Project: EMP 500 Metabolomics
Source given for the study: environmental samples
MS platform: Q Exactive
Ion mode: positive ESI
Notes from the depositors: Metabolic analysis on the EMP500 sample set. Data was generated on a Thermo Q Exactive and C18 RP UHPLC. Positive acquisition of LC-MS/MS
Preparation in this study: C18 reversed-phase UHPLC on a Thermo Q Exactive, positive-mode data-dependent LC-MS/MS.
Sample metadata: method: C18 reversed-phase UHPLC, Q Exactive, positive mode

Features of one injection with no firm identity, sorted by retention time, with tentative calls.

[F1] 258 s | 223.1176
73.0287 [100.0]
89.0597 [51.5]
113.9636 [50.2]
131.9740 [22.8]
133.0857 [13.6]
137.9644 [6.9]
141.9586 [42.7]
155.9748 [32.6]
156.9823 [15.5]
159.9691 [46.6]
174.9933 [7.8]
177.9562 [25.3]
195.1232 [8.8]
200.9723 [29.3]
[M+H]+ of C9H18O6, probably 2-[2-[2-(2-hydroxyethoxy)ethoxy]ethoxy]ethyl formate, O=COCCOCCOCCOCCO. Some main peaks are unassigned, so the spectrum may be mixed.

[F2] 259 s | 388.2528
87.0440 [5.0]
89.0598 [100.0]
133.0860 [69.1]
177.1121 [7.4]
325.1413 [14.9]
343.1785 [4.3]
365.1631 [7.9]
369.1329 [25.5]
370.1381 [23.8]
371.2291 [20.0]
[M+NH4]+ of C16H34O9, probably Octaethylene glycol, OCCOCCOCCOCCOCCOCCOCCOCCO. (p = 0.81).
Annotated peaks: 87.0440: C4H7O2+; 89.0598: C4H9O2+ (*CCOCCO); 133.0860: C6H13O3+ (*CCOCCOCCO); 177.1121: C8H17O4+ (*CCOCCOCCOCCO); 371.2291: C16H35O9+ (NH3 lost)
Chance of each structure for C16H34O9 [M+NH4]+: Octaethylene glycol, OCCOCCOCCOCCOCCOCCOCCOCCO: 81%; not listed: 19%

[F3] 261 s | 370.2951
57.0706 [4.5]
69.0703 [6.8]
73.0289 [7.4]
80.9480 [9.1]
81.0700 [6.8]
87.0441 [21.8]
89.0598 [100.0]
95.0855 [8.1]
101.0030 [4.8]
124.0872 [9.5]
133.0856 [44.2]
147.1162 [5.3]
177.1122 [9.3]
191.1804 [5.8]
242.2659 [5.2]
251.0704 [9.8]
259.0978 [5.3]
Tentative composition C21H40NO4+. (p = 0.71).
Annotated peaks: 57.0706: C4H9+; 69.0703: C5H9+; 73.0289: C3H5O2+; 81.0700: C6H9+; 87.0441: C4H7O2+; 95.0855: C7H11+; 147.1162: C11H15+; 191.1804: C14H23+

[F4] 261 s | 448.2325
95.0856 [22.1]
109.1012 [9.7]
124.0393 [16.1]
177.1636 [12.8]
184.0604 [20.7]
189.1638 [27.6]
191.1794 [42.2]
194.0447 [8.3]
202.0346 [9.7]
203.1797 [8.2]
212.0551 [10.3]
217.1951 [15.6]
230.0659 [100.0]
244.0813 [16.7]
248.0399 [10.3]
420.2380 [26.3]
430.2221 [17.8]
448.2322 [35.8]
Ion C24H34NO7+, likely [M+H]+ of C24H33NO7; structure open. (p = 0.81).
Annotated peaks: 95.0856: C7H11+; 109.1012: C8H13+; 124.0393: C6H6NO2+; 177.1636: C13H21+; 184.0604: C8H10NO4+; 189.1638: C14H21+; 191.1794: C14H23+; 194.0447: C9H8NO4+; 202.0346: C7H8NO6+; 203.1797: C15H23+; 212.0551: C9H10NO5+; 217.1951: C16H25+; 230.0659: C9H12NO6+; 244.0813: C10H14NO6+; 420.2380: C23H34NO6+ (CO lost); 430.2221: C24H32NO6+ (H2O lost); 448.2322: C24H34NO7+ (precursor)

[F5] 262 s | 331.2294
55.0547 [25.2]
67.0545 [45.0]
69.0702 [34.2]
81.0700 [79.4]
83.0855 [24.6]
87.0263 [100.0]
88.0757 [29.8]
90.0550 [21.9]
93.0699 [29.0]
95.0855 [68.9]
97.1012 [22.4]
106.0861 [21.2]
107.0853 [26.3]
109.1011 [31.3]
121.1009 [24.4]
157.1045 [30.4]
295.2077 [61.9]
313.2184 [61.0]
Tentative composition C21H31O3+. (p = 0.80).
Annotated peaks: 55.0547: C4H7+; 67.0545: C5H7+; 69.0702: C5H9+; 81.0700: C6H9+; 83.0855: C6H11+; 93.0699: C7H9+; 95.0855: C7H11+; 97.1012: C7H13+; 107.0853: C8H11+; 109.1011: C8H13+; 121.1009: C9H13+

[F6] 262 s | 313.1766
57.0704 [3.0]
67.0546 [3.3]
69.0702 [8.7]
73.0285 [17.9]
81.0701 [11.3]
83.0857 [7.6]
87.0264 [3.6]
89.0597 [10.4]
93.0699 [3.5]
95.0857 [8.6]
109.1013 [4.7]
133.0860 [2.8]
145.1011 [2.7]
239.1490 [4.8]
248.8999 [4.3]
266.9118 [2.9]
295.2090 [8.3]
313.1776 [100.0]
Tentative composition C18H26NaO3+. (p = 0.58).
Annotated peaks: 57.0704: C4H9+; 67.0546: C5H7+; 69.0702: C5H9+; 73.0285: C3H5O2+; 81.0701: C6H9+; 83.0857: C6H11+; 93.0699: C7H9+; 95.0857: C7H11+; 109.1013: C8H13+; 145.1011: C11H13+; 313.1776: C18H26NaO3+ (precursor)

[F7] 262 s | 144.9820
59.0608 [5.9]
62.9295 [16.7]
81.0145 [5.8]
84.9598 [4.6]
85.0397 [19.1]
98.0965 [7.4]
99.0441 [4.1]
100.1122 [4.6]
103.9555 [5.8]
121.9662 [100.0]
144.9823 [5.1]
Reads as inorganic or metal-containing ion. This scan alone may not settle the call. (p = 0.78)

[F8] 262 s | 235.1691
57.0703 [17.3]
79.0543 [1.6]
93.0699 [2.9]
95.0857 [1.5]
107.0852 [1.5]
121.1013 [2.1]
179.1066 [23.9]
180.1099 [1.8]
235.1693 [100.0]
[M+H]+ of C15H22O2, probably 3,5-Ditert-butyl-4-hydroxybenzaldehyde, CC(C)(C)c1cc(C=O)cc(C(C)(C)C)c1O. (p = 0.86).
Annotated peaks: 57.0703: C4H9+ (*C(C)(C)C); 79.0543: C6H7+; 93.0699: C7H9+; 95.0857: C7H11+; 107.0852: C8H11+; 121.1013: C9H13+; 179.1066: C11H15O2+ (*c1cc(C=O)cc(C(C)(C)C)c1O); 235.1693: C15H23O2+ (precursor)
Chance of each structure for C15H22O2 [M+H]+: 3,5-Ditert-butyl-4-hydroxybenzaldehyde, CC(C)(C)c1cc(C=O)cc(C(C)(C)C)c1O: 86%; 3,5-Di-tert-butylsalicylaldehyde, CC(C)(C)c1cc(C=O)c(O)c(C(C)(C)C)c1: 6%; not listed: 8%
